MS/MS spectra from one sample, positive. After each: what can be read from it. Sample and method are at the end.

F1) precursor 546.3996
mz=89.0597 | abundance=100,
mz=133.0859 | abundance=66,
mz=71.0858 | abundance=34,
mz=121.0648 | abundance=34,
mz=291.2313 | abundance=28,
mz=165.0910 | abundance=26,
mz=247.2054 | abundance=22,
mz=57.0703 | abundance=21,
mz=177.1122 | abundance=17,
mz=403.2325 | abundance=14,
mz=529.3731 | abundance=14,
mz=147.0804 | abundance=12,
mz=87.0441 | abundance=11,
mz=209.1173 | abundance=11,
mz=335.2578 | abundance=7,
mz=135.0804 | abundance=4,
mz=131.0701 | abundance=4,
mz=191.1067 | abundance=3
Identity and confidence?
[M+NH4]+ of C29H52O8; a weak lead is CCCCCCCCCc1ccc(OCCOCCOCCOCCOCCOCCOCCO)cc1 or something close to it. Likely class: Benzene and substituted derivatives. It comes off at 6.7 min.
Structure candidates for C29H52O8 [M+NH4]+, most likely first: CCCCCCCCCc1ccc(OCCOCCOCCOCCOCCOCCOCCO)cc1: 22%; CCCCCCC(C)(C)c1ccc(OCCOCCOCCOCCOCCOCCOCCO)cc1: 18%; other: 60%
Peak assignments: 57.0703 C4H9+; 71.0858 C5H11+; 87.0441 C4H7O2+; 121.0648 C8H9O+; 147.0804 C10H11O+; 165.0910 C10H13O2+; 209.1173 C12H17O3+; 247.2054 C17H27O+; 291.2313 C19H31O2+; 403.2325 C20H35O8+; 529.3731 C29H53O8+ loss of NH3

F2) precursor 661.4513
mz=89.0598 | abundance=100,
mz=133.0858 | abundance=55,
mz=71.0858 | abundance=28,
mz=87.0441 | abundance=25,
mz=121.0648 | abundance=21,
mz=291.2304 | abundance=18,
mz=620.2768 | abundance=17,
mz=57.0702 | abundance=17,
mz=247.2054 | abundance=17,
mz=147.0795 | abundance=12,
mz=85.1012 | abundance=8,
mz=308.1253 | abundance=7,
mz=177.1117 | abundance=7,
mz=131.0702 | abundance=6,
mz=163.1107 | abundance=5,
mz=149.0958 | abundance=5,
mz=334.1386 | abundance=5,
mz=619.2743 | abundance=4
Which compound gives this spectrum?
[M+H]+ of C35H64O11; a weak lead is CCCCCCCCCc1ccc(OCCOCCOCCOCCOCCOCCOCCOCCOCCOCCO)cc1 or something close to it. Likely class: Phenol ethers. It comes off at 6.8 min.
Structure candidates for C35H64O11 [M+H]+, most likely first: CCCCCCCCCc1ccc(OCCOCCOCCOCCOCCOCCOCCOCCOCCOCCO)cc1: 33%; CC(C)CC(C)CC(C)c1ccc(OCCOCCOCCOCCOCCOCCOCCOCCOCCOCCO)cc1: 8%; CC(C)C(C)CC(C)(C)c1ccc(OCCOCCOCCOCCOCCOCCOCCOCCOCCOCCO)cc1: 6%; CCCCCCC(C)(C)c1ccc(OCCOCCOCCOCCOCCOCCOCCOCCOCCOCCO)cc1: 4%; CCCCCCCCCc1ccccc1OCCOCCOCCOCCOCCOCCOCCOCCOCCOCCO: 3%; other: 46%
Peak assignments: 57.0702 C4H9+; 71.0858 C5H11+; 85.1012 C6H13+; 87.0441 C4H7O2+; 89.0598 C4H9O2+; 121.0648 C8H9O+; 131.0702 C6H11O3+; 133.0858 C6H13O3+; 147.0795 C10H11O+; 149.0958 C10H13O+; 177.1117 C8H17O4+; 247.2054 C17H27O+

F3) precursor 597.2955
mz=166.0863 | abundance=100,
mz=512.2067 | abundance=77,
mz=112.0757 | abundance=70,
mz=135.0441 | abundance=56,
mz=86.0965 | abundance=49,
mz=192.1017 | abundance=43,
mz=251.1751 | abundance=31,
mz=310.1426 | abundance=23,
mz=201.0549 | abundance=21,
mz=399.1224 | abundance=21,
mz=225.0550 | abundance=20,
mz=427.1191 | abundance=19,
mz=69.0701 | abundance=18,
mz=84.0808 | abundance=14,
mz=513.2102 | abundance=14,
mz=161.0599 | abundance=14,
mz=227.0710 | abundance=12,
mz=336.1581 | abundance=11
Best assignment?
[M+H]+ of C36H40N2O6; a weak lead is O=C(C1C(C=CC=Cc2ccc3c(c2)OCO3)C(C=Cc2ccc3c(c2)OCO3)C1C(=O)N1CCCCC1)N1CCCCC1 or something close to it. Likely class: Benzodioxoles. It comes off at 6.8 min.
Structure candidates for C36H40N2O6 [M+H]+, most likely first: O=C(C1C(C=CC=Cc2ccc3c(c2)OCO3)C(C=Cc2ccc3c(c2)OCO3)C1C(=O)N1CCCCC1)N1CCCCC1: 19%; O=C(C1C=CC(C=Cc2ccc3c(c2)OCO3)C(C=Cc2ccc3c(c2)OCO3)C1C(=O)N1CCCCC1)N1CCCCC1: 5%; other: 76%
Peak assignments: 69.0701 C5H9+; 84.0808 C5H10N+; 86.0965 C5H12N+; 112.0757 C6H10NO+; 135.0441 C8H7O2+; 161.0599 C10H9O2+; 166.0863 C9H12NO2+; 192.1017 C11H14NO2+; 201.0549 C12H9O3+; 225.0550 C14H9O3+; 227.0710 C14H11O3+; 251.1751 C14H23N2O2+; 310.1426 C19H20NO3+; 336.1581 C21H22NO3+; 399.1224 C25H19O5+; 427.1191 C26H19O6+; 512.2067 C31H30NO6+ loss of C5H11N

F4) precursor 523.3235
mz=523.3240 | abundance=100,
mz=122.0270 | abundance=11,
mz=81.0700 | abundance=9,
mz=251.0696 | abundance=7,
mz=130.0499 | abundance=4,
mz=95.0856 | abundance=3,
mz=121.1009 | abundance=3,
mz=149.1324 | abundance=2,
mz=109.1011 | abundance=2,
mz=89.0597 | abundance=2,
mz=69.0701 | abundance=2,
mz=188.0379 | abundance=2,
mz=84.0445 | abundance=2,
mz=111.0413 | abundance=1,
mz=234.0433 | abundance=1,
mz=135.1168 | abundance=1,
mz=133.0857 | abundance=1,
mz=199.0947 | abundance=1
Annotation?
Ion C27H48NaO8+, likely [M+Na]+ of C27H48O8; structure open. Likely class: Benzene and substituted derivatives. Another ion of the same compound would help confirm this. It comes off at 6.2 min.
Peak assignments: 69.0701 C5H9+; 81.0700 C6H9+; 95.0856 C7H11+; 109.1011 C8H13+; 111.0413 C4H8NaO2+; 121.1009 C9H13+; 135.1168 C10H15+; 149.1324 C11H17+; 199.0947 C8H16NaO4+; 523.3240 C27H48NaO8+ precursor

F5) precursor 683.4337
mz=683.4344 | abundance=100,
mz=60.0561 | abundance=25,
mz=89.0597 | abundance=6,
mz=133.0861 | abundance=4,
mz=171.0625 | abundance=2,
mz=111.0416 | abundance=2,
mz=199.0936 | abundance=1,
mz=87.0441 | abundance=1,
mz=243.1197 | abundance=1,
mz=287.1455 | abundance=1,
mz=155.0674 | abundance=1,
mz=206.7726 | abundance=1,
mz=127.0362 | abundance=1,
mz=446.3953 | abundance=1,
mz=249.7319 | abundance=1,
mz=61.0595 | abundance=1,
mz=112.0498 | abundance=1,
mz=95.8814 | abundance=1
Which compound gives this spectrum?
[M+Na]+ of C35H64O11; a weak lead is CCCCCCCCCc1ccc(OCCOCCOCCOCCOCCOCCOCCOCCOCCOCCO)cc1 or something close to it. Another ion of the same compound would help confirm this. It comes off at 6.7 min.
Peak assignments: 87.0441 C4H7O2+; 89.0597 C4H9O2+; 111.0416 C4H8NaO2+; 133.0861 C6H13O3+; 155.0674 C6H12NaO3+; 171.0625 C6H12NaO4+; 199.0936 C8H16NaO4+; 243.1197 C10H20NaO5+; 287.1455 C12H24NaO6+; 683.4344 C35H64NaO11+ precursor

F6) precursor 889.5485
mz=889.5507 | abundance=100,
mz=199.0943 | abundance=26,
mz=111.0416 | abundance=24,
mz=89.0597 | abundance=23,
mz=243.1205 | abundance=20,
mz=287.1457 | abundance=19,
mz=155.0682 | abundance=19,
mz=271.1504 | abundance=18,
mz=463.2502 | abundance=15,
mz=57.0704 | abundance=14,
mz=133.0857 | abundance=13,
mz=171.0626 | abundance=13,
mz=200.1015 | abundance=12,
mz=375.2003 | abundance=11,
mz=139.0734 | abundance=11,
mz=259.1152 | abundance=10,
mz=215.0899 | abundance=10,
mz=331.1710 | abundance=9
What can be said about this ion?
Tentatively CC(C)(C)CC(C)(C)c1ccc(OCCOCCOCCOCCOCCOCCOCCOCCOCCOCCOCCOCCOCCOCCOCCO)cc1 (C44H82O16, [M+Na]+). Another ion of the same compound would help confirm this. It comes off at 6.3 min.
Peak assignments: 57.0704 C4H9+; 89.0597 C4H9O2+; 111.0416 C4H8NaO2+; 133.0857 C6H13O3+; 139.0734 C6H12NaO2+; 155.0682 C6H12NaO3+; 171.0626 C6H12NaO4+; 199.0943 C8H16NaO4+; 215.0899 C8H16NaO5+; 243.1205 C10H20NaO5+; 259.1152 C10H20NaO6+; 271.1504 C12H24NaO5+; 287.1457 C12H24NaO6+; 463.2502 C20H40NaO10+; 889.5507 C44H82NaO16+ precursor

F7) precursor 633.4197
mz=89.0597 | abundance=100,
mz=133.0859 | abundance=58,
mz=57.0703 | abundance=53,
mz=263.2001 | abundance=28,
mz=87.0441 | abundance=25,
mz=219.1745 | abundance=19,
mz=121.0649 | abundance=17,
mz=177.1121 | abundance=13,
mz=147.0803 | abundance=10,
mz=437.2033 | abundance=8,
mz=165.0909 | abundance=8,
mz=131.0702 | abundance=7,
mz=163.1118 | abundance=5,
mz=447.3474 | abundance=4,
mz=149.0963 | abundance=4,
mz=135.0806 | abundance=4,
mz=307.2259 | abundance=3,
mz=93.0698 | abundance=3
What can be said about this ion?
Best ion formula, uncertain: C33H61O11+. Likely class: Phenol ethers. It comes off at 6.2 min.
Peak assignments: 57.0703 C4H9+; 87.0441 C4H7O2+; 89.0597 C4H9O2+; 121.0649 C8H9O+; 131.0702 C6H11O3+; 133.0859 C6H13O3+; 147.0803 C10H11O+; 163.1118 C11H15O+; 165.0909 C10H13O2+; 177.1121 C8H17O4+; 219.1745 C15H23O+; 263.2001 C17H27O2+; 437.2033 C19H33O11+

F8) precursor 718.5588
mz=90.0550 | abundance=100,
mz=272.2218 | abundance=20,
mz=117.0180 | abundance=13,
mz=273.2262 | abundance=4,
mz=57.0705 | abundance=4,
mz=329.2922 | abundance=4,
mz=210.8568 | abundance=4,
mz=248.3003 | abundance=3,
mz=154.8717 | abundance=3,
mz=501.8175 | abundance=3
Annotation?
Ranked ion formulas (unconfirmed): C43H76NO7+ (score 0.20, explains 70%). Low-mass fragments fit 90.0550 C3H8NO2+. It comes off at 6.1 min.

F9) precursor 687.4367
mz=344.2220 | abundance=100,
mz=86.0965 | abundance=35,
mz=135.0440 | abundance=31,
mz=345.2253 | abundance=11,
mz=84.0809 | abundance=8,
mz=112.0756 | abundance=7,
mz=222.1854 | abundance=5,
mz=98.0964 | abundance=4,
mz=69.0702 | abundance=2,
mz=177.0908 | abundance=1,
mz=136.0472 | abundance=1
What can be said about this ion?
Tentatively Piperolein B, O=C(CCCCCCC=Cc1ccc2c(c1)OCO2)N1CCCCC1 (C21H29NO3, [2M+H]+). Another ion of the same compound would help confirm this. It comes off at 6.6 min.
Peak assignments: 84.0809 C5H10N+; 86.0965 C5H12N+; 98.0964 C6H12N+; 112.0756 C6H10NO+; 135.0440 C8H7O2+; 222.1854 C14H24NO+; 344.2220 C21H30NO3+

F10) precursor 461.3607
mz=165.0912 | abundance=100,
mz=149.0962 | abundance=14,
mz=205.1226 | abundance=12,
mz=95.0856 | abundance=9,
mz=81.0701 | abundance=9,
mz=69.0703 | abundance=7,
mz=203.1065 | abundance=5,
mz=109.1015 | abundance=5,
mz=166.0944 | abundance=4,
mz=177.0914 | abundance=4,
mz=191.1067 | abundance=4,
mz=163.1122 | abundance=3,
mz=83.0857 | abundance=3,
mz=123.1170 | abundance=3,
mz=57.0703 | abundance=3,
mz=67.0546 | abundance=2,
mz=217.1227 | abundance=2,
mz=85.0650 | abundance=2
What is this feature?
[M+H]+ of C29H48O4; a weak lead is 13'-carboxy-alpha-tocopherol, Cc1c(C)c2c(c(C)c1O)CCC(C)(CCCC(C)CCCC(C)CCCC(C)C(=O)O)O2 or something close to it. Likely class: Prenol lipids. It comes off at 6.6 min.
Structure candidates for C29H48O4 [M+H]+, most likely first: 13'-carboxy-alpha-tocopherol, Cc1c(C)c2c(c(C)c1O)CCC(C)(CCCC(C)CCCC(C)CCCC(C)C(=O)O)O2: 33%; other: 67%
Peak assignments: 69.0703 C5H9+; 81.0701 C6H9+; 95.0856 C7H11+; 109.1015 C8H13+; 149.0962 C10H13O+; 165.0912 C10H13O2+; 203.1065 C13H15O2+; 205.1226 C13H17O2+

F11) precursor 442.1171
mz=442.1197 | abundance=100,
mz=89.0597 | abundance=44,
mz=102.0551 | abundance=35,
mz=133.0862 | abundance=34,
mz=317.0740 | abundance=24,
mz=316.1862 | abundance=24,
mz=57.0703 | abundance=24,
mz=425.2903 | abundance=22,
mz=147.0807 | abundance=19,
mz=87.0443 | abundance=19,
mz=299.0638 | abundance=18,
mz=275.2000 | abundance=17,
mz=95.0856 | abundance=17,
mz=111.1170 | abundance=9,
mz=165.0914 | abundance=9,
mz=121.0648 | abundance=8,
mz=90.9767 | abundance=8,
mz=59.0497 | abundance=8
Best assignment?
[M+Na]+ of C20H19F2N3O5, probably Dolutegravir, CC1CCOC2Cn3cc(C(=O)NCc4ccc(F)cc4F)c(=O)c(O)c3C(=O)N12. Likely class: Pyridines and derivatives. Another ion of the same compound would help confirm this. It comes off at 6.2 min.
Peak assignments: 57.0703 C4H9+; 59.0497 C3H7O+; 87.0443 C4H7O2+; 95.0856 C7H11+; 102.0551 C4H8NO2+; 111.1170 C8H15+; 121.0648 C8H9O+; 442.1197 C20H19F2N3NaO5+ precursor

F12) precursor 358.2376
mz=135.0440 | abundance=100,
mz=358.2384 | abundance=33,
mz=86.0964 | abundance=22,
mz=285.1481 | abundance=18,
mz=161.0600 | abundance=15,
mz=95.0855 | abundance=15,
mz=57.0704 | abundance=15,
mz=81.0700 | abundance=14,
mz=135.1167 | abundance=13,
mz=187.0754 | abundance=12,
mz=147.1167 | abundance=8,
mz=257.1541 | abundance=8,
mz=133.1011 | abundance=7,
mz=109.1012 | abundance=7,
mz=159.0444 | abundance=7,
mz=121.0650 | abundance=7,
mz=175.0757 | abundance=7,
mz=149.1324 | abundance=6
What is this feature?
[M+H]+ of C22H31NO3; a weak lead is CC(C)CNC(=O)C=CCCCCCCC=Cc1ccc2c(c1)OCO2 or something close to it. Likely class: Benzodioxoles. It comes off at 6.8 min.
Structure candidates for C22H31NO3 [M+H]+, most likely first: CC(C)CNC(=O)C=CCCCCCCC=Cc1ccc2c(c1)OCO2: 22%; other: 78%
Peak assignments: 57.0704 C4H9+; 81.0700 C6H9+; 86.0964 C5H12N+; 95.0855 C7H11+; 109.1012 C8H13+; 121.0650 C8H9O+; 133.1011 C10H13+; 135.0440 C8H7O2+; 135.1167 C10H15+; 147.1167 C11H15+; 149.1324 C11H17+; 159.0444 C10H7O2+; 161.0600 C10H9O2+; 175.0757 C11H11O2+; 187.0754 C12H11O2+; 257.1541 C17H21O2+; 285.1481 C18H21O3+ loss of C4H11N; 358.2384 C22H32NO3+ precursor

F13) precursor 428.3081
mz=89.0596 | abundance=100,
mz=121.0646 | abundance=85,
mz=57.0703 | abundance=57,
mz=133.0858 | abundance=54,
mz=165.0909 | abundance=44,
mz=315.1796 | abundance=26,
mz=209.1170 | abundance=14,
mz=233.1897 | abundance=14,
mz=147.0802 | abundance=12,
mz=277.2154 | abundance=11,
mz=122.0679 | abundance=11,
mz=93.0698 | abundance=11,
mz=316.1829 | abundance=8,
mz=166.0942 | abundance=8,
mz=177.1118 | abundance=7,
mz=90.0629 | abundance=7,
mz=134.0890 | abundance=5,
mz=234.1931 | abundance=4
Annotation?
Best ion formula, uncertain: C24H43O6+. What was isolated is the M+1 isotope of that ion. It comes off at 6.4 min.

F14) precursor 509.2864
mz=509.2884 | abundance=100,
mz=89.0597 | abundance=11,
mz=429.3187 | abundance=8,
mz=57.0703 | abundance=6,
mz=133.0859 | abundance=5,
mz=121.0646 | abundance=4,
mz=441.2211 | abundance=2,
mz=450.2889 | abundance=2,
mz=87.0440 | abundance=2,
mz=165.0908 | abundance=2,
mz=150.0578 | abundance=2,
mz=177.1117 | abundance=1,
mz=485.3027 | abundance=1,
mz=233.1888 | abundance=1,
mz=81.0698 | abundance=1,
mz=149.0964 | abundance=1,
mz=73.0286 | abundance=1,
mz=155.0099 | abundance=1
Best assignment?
[M+K]+ of C26H46O7, probably CC(C)(C)CC(C)(C)c1ccc(OCCOCCOCCOCCOCCOCCO)cc1. Likely class: Benzene and substituted derivatives. Another ion of the same compound would help confirm this. It comes off at 6.4 min.
Peak assignments: 57.0703 C4H9+; 73.0286 C3H5O2+; 81.0698 C6H9+; 87.0440 C4H7O2+; 121.0646 C8H9O+; 149.0964 C10H13O+; 155.0099 C5H8KO3+; 165.0908 C10H13O2+; 509.2884 C26H46KO7+ precursor

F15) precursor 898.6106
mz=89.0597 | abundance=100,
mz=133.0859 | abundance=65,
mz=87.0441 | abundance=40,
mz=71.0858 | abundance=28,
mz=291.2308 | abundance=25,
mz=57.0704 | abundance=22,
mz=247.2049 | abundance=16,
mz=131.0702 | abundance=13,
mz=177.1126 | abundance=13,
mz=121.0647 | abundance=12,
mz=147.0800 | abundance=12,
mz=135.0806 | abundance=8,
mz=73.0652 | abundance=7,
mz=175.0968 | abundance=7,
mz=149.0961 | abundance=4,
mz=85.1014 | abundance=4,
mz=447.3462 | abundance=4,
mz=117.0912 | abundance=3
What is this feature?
[M+NH4]+ of C45H84O16; a weak lead is CCCCCCCCCc1ccc(OCCOCCOCCOCCOCCOCCOCCOCCOCCOCCOCCOCCOCCOCCOCCO)cc1 or something close to it. It comes off at 6.6 min.
Structure candidates for C45H84O16 [M+NH4]+, most likely first: CCCCCCCCCc1ccc(OCCOCCOCCOCCOCCOCCOCCOCCOCCOCCOCCOCCOCCOCCOCCO)cc1: 39%; CCC(C)CCC(CC)c1ccc(OCCOCCOCCOCCOCCOCCOCCOCCOCCOCCOCCOCCOCCOCCOCCO)cc1: 4%; other: 57%
Peak assignments: 57.0704 C4H9+; 71.0858 C5H11+; 73.0652 C4H9O+; 85.1014 C6H13+; 87.0441 C4H7O2+; 89.0597 C4H9O2+; 121.0647 C8H9O+; 131.0702 C6H11O3+; 133.0859 C6H13O3+; 135.0806 C9H11O+; 147.0800 C10H11O+; 149.0961 C10H13O+; 175.0968 C8H15O4+; 177.1126 C8H17O4+; 247.2049 C17H27O+; 291.2308 C19H31O2+

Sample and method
Organism or sample type: Homo sapiens
Instrument: Q Exactive
Run details: material: stool; method: C18 RP UHPLC positive, Q Exactive; treatment: stored in buffer
Study: Neurogerm Core buffer-stored samples.
